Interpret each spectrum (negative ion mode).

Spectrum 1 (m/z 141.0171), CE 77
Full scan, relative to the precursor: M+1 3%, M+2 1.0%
59.0139   100 = C2H3O2- (loss of C2H3NaO2)
Interpretation: Tentative composition C4H6NaO4-. Another ion of the same compound would help confirm this. RT 18.3 min.

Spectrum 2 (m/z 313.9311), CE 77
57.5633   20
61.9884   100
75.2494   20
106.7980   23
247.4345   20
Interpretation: Likely inorganic or metal-containing ion. A better scan would help confirm this. RT 18.3 min.

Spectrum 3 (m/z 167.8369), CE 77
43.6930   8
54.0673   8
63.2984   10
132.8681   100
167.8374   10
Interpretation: Likely inorganic or metal-containing ion. A better scan would help confirm this. RT 18.3 min.

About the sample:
Instrument: Thermo Orbitrap Exploris 240
This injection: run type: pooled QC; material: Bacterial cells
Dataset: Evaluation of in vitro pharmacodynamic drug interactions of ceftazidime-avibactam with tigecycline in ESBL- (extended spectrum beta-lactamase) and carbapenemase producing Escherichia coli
